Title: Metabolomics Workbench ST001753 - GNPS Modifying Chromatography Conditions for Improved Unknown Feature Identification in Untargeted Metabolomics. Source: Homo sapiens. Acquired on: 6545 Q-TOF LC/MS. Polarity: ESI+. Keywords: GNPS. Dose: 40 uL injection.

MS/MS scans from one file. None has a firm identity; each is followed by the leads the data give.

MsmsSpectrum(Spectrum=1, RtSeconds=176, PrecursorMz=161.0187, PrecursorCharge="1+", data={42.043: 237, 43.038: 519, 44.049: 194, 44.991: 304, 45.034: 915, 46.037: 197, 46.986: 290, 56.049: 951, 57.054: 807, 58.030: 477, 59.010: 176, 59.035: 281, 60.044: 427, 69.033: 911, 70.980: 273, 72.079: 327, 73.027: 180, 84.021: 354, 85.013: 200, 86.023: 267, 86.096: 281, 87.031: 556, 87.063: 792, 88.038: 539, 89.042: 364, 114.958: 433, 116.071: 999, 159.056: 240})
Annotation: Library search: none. Formula: undetermined. Low-mass fragments fit 86.023 C3H4NO2+.

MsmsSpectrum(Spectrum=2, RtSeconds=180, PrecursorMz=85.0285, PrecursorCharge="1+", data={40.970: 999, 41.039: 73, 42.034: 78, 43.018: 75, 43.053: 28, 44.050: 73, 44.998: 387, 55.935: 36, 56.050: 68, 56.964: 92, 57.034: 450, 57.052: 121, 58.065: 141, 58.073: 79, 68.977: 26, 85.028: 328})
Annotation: Best ion formula, uncertain: C4H5O2+. The call may need more than this one scan.

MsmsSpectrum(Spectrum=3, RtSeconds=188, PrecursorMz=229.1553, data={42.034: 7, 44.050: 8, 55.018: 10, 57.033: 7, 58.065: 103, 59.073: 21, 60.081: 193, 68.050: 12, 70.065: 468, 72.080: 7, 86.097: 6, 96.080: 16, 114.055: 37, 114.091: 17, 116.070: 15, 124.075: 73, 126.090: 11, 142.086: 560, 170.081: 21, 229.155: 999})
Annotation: [M]+ of C11H21N2O3, probably Tmap, CC(C(=O)N1CCCC1C(=O)[O-])[N+](C)(C)C. Likely class: Carboxylic acids and derivatives.
Candidates for C11H20N2O3 [M]+, with the chance of each: 0.70 Tmap, CC(C(=O)N1CCCC1C(=O)[O-])[N+](C)(C)C | 0.30 none of these
Peaks: 58.065 C3H8N+ | 60.081 C3H10N+ protonated trimethylamine | 70.065 C4H8N+ pyrrolinium (proline/pyrrolidine immonium) | 114.055 C5H8NO2+ | 124.075 C7H10NO+ | 142.086 C7H12NO2+ | 229.155 C11H21N2O3+ precursor

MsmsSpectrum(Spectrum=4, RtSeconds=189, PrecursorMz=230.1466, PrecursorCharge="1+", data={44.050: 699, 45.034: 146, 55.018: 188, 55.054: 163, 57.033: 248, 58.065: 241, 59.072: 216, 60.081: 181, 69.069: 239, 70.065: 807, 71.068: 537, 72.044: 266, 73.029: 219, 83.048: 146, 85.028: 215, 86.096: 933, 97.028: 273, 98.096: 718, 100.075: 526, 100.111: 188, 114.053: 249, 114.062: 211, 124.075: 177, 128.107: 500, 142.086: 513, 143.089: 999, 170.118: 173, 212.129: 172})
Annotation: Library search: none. Formula: undetermined. Low-mass fragments fit 86.096 C5H12N+, 60.081 C3H10N+, 58.065 C3H8N+, 45.034 C2H5O+, 44.050 C2H6N+. Possible markers: 86.096 (leucine or isoleucine immonium).

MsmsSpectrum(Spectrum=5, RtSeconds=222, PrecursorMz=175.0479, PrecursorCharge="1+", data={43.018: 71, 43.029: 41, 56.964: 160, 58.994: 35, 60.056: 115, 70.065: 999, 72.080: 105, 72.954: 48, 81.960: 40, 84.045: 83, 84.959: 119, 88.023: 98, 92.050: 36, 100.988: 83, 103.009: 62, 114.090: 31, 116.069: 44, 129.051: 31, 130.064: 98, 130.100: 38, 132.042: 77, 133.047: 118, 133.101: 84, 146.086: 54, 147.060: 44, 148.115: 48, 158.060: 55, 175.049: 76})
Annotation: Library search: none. Formula: undetermined. Low-mass fragments fit 84.045 C4H6NO+, 43.018 C2H3O+.

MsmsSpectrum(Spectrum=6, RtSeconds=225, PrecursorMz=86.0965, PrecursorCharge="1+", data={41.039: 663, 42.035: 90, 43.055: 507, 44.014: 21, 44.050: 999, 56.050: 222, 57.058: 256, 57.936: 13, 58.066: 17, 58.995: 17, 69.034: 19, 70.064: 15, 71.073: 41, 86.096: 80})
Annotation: Ion C5H12N+, likely [M+H]+ of C5H11N; structure open.
Candidates for C5H11N [M+H]+, with the chance of each: 0.05 1-propylaziridine, CCCN1CC1 | 0.05 3-methylbutan-1-imine, CC(C)CC=N | 0.04 pentan-2-imine, CCCC(C)=N | 0.86 none of these
Peaks: 41.039 C3H5+ | 42.035 C2H4N+ | 43.055 C3H7+ | 44.050 C2H6N+ | 56.050 C3H6N+ | 86.096 C5H12N+ precursor

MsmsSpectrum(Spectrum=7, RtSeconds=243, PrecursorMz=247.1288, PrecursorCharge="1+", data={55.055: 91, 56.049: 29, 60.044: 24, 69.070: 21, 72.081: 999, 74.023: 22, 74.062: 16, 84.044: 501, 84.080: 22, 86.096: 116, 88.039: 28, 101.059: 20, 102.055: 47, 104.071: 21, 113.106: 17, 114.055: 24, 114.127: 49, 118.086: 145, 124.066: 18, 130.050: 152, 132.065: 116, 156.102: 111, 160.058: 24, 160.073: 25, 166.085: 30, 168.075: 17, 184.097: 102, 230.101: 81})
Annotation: Tentatively gamma-glutamylvaline, CC(C)C(NC(=O)CCC(N)C(=O)O)C(=O)O (C10H18N2O5, [M+H]+). Likely class: Carboxylic acids and derivatives.
Candidates for C10H18N2O5 [M+H]+, with the chance of each: 0.68 gamma-glutamylvaline, CC(C)C(NC(=O)CCC(N)C(=O)O)C(=O)O | 0.04 2-amino-5-[[(1S)-1-carboxybutyl]amino]-5-oxopentanoic acid, CCCC(NC(=O)CCC(N)C(=O)O)C(=O)O | 0.28 none of these
Peaks: 55.055 C4H7+ | 72.081 C4H10N+ | 84.044 C4H6NO+ | 86.096 C5H12N+ | 102.055 C4H8NO2+ | 114.127 C7H16N+ | 118.086 C5H12NO2+ | 130.050 C5H8NO3+ | 132.065 C5H10NO3+ | 156.102 C8H14NO2+ | 184.097 C9H14NO3+ | 230.101 C10H16NO5+

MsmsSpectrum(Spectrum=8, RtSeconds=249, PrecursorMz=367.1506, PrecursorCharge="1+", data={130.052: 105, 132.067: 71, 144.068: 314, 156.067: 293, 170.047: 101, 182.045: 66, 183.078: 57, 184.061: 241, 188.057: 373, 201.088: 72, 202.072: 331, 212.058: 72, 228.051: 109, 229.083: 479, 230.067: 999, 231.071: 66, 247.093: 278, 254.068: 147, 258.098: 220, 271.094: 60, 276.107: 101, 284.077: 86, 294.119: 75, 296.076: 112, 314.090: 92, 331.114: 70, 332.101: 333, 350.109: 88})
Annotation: Ion formula C17H23N2O7+; adduct and structure open. This scan alone may not settle the call.

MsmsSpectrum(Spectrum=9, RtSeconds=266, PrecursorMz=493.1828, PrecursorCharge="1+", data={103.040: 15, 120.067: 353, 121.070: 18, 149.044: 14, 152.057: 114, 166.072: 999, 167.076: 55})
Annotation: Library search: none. Formula: undetermined. Low-mass fragments fit 166.072 C6H8N5O+.

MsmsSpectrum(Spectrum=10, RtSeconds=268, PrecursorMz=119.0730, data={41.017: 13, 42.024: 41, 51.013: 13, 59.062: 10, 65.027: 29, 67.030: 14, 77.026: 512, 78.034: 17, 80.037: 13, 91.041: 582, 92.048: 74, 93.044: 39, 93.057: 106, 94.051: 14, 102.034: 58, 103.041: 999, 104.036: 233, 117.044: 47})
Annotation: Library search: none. Formula: undetermined. Mass differences fit C2H4 to 91.041, C3H6 to 77.026.

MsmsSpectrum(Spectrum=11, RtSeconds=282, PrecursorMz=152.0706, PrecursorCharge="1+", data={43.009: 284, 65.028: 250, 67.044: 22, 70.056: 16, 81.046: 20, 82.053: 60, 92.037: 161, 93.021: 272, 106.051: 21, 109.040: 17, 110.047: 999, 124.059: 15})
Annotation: Best ion formula, uncertain: C8H10NO2+. Some main peaks are unassigned, so the spectrum may be mixed.

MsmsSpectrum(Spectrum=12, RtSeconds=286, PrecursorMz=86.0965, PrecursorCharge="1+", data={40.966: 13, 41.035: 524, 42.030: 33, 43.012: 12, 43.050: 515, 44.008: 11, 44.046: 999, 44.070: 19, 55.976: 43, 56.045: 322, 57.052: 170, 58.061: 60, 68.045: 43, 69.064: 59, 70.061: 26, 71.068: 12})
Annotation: Best ion formula, uncertain: C5H12N+. The call may need more than this one scan. Some main peaks are unassigned, so the spectrum may be mixed.

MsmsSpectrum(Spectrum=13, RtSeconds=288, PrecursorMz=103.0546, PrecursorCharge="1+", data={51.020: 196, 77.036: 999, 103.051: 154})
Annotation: Best ion formula, uncertain: C8H7+. This scan alone may not settle the call. Some main peaks are unassigned, so the spectrum may be mixed.

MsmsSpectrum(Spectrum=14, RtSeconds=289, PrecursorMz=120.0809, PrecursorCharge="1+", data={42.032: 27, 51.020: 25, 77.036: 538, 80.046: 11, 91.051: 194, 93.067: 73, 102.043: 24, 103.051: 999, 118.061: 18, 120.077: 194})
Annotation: Best ion formula, uncertain: C8H10N+. The call may need more than this one scan.

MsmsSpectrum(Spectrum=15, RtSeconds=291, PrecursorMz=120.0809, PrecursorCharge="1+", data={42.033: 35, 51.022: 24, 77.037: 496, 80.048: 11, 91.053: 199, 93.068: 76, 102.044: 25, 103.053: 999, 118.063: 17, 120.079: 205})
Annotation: Best ion formula, uncertain: C8H10N+. The call may need more than this one scan.

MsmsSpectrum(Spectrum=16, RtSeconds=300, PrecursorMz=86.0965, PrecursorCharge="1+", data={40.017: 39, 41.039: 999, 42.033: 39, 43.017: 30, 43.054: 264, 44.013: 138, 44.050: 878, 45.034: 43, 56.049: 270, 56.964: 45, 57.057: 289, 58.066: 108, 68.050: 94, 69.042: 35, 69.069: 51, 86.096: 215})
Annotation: Ion C5H12N+, likely [M+H]+ of C5H11N; structure open.
Candidates for C5H11N [M+H]+, with the chance of each: 0.05 1-propylaziridine, CCCN1CC1 | 0.05 3-methylbutan-1-imine, CC(C)CC=N | 0.04 pentan-2-imine, CCCC(C)=N | 0.86 none of these
Peaks: 41.039 C3H5+ | 43.054 C3H7+ | 44.050 C2H6N+ | 56.049 C3H6N+ | 58.066 C3H8N+ | 69.069 C5H9+ | 86.096 C5H12N+ precursor

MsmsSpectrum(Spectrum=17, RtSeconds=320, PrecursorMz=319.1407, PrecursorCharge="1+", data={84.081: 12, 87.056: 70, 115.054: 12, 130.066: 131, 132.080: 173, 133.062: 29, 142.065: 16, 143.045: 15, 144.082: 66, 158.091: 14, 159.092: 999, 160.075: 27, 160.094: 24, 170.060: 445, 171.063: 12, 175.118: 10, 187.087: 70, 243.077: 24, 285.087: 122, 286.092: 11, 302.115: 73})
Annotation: Likely Trp-Asn, NC(=O)CC(NC(=O)C(N)Cc1c[nH]c2ccccc12)C(=O)O or a close isomer (C15H18N4O4, [M+H]+). Likely class: Carboxylic acids and derivatives.
Candidates for C15H18N4O4 [M+H]+, with the chance of each: 0.78 Trp-Asn, NC(=O)CC(NC(=O)C(N)Cc1c[nH]c2ccccc12)C(=O)O | 0.22 none of these
Peaks: 87.056 C3H7N2O+ | 130.066 C9H8N+ | 132.080 C9H10N+ | 159.092 C10H11N2+ | 170.060 C11H8NO+ | 187.087 C11H11N2O+

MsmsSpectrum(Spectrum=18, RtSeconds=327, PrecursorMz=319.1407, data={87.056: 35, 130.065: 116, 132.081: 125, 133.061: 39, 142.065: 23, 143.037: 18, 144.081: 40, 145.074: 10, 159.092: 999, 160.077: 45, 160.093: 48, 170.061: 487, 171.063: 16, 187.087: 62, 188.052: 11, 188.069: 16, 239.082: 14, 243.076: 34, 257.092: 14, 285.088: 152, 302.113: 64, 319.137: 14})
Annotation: Likely Trp-Asn, NC(=O)CC(NC(=O)C(N)Cc1c[nH]c2ccccc12)C(=O)O or a close isomer (C15H18N4O4, [M+H]+). Likely class: Carboxylic acids and derivatives.
Candidates for C15H18N4O4 [M+H]+, with the chance of each: 0.78 Trp-Asn, NC(=O)CC(NC(=O)C(N)Cc1c[nH]c2ccccc12)C(=O)O | 0.22 none of these
Peaks: 130.065 C9H8N+ | 132.081 C9H10N+ | 144.081 C10H10N+ | 159.092 C10H11N2+ | 170.061 C11H8NO+ | 187.087 C11H11N2O+ | 302.113 C15H16N3O4+ | 319.137 C15H19N4O4+ precursor

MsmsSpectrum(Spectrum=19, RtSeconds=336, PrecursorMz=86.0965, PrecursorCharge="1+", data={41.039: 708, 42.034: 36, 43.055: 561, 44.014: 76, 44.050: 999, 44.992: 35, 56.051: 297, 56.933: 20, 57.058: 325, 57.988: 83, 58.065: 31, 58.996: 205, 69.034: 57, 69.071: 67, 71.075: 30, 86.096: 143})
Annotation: Best ion formula, uncertain: C5H12N+. The call may need more than this one scan.
